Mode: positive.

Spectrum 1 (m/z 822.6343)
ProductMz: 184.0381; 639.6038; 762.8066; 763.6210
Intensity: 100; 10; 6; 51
Best ion formula, uncertain: C48H89NO7P+. This scan alone may not settle the call. It comes off at 21.5 min.
Annotated peaks: 763.6210 C46H86NO5P+•; 639.6038 C44H79O2+ (loss of C4H10NO5P); 184.0381 C11H6NO2+

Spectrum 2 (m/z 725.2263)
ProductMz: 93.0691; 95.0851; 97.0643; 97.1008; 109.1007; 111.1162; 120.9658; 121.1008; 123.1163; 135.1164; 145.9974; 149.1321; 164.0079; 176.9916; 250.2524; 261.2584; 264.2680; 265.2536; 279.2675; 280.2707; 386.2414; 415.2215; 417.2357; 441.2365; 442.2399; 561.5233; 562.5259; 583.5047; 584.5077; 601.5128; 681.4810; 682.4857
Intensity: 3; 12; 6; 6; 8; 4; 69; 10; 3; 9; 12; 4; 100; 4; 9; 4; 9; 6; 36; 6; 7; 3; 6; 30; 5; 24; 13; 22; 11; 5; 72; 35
Best ion formula, uncertain: C33H41O18+. This scan alone may not settle the call. Much of the strong signal is not assigned to this ion. It comes off at 21.5 min.

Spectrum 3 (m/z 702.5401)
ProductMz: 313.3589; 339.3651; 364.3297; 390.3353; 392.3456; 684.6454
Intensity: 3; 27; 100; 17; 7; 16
Best ion formula, uncertain: C39H77NO7P+. This scan alone may not settle the call. Much of the strong signal is not assigned to this ion. It comes off at 21.6 min.

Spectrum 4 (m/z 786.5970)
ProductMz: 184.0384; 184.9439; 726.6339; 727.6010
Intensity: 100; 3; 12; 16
Best ion formula, uncertain: C44H85NO8P+. It comes off at 21.6 min.
Annotated peaks: 184.0384 C11H6NO2+

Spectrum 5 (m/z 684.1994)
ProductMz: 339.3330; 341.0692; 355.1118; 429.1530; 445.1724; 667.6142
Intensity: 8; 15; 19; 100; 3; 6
Likely siloxane background ion. This scan alone may not settle the call. It comes off at 21.6 min.

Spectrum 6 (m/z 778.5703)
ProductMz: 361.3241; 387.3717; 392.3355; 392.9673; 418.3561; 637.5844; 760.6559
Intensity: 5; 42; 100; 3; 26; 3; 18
Composition C45H81NO7P+; not identified further. This scan alone may not settle the call. It comes off at 21.7 min.

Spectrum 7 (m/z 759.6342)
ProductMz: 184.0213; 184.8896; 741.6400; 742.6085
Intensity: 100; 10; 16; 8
Best ion formula, uncertain: C43H88N2O6P+. This scan alone may not settle the call. Much of the strong signal is not assigned to this ion. It comes off at 21.7 min.

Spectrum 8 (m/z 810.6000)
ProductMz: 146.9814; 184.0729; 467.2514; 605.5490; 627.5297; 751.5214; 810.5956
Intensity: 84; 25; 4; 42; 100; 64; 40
Best ion formula, uncertain: C46H85NO8P+. This scan alone may not settle the call. It comes off at 21.7 min.

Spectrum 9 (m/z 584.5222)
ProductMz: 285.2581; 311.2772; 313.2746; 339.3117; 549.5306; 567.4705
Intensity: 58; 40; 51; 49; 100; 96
Composition C35H70NO5+; not identified further. Much of the strong signal is not assigned to this ion. It comes off at 21.9 min.

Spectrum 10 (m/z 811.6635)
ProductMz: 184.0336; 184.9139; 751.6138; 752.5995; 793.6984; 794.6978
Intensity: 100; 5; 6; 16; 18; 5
Best ion formula, uncertain: C47H92N2O6P+. This scan alone may not settle the call. Much of the strong signal is not assigned to this ion. It comes off at 21.9 min.

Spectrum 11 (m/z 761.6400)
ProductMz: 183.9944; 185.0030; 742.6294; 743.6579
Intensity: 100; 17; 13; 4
Best ion formula, uncertain: C43H88N2O6P+. The selected precursor is its M+2 isotope peak. It comes off at 21.9 min.

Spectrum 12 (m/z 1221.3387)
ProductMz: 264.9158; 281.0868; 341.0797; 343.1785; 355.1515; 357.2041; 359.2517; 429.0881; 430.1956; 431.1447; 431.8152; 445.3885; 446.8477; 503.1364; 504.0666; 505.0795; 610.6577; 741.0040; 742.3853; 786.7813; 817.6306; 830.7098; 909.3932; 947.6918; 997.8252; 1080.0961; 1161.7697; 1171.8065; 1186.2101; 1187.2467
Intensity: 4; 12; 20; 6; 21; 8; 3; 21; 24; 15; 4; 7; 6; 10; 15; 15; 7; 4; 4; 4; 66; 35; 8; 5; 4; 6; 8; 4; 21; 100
Best ion formula, uncertain: C62H61O26+. Much of the strong signal is not assigned to this ion. It comes off at 22.1 min.

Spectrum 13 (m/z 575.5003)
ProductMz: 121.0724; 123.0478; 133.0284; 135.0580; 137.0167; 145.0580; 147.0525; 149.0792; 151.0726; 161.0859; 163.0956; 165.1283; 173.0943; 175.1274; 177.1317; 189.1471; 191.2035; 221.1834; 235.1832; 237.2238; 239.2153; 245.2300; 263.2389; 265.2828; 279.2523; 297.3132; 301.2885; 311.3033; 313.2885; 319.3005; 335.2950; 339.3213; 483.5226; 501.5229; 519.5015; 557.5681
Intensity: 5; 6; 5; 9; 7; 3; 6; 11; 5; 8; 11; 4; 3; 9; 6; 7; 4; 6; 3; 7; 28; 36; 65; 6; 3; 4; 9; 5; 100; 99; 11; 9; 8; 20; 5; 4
Best ion formula, uncertain: C37H67O4+. It comes off at 22.1 min.

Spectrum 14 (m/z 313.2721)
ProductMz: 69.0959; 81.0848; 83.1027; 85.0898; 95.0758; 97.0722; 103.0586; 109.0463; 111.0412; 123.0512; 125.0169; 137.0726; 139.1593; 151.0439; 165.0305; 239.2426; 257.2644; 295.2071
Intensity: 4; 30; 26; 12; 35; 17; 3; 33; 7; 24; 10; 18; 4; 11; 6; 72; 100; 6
Best ion formula, uncertain: C19H37O3+. This scan alone may not settle the call. Much of the strong signal is not assigned to this ion. It comes off at 22.2 min.

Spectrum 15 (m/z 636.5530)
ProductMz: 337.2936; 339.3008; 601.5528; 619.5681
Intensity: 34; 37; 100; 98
Likely inorganic or metal-containing ion. It comes off at 22.2 min.

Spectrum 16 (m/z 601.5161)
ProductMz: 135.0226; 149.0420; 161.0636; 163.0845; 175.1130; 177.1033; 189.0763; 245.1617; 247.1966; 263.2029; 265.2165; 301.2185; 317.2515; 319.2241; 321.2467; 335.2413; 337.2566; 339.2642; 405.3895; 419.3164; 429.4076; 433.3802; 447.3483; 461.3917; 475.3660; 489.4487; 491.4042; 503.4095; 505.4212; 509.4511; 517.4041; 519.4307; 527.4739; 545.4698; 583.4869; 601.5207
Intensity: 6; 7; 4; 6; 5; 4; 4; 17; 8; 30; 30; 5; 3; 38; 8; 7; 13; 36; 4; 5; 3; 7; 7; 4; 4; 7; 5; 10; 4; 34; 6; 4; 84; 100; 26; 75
Best ion formula, uncertain: C39H69O4+. This scan alone may not settle the call. It comes off at 22.2 min.

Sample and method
Sample origin: Homo sapiens
MS platform: LTQ Velos ETD
Clinical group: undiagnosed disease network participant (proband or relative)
Material: blood plasma
Method: LC-MS/MS lipidomics positive mode
Dataset: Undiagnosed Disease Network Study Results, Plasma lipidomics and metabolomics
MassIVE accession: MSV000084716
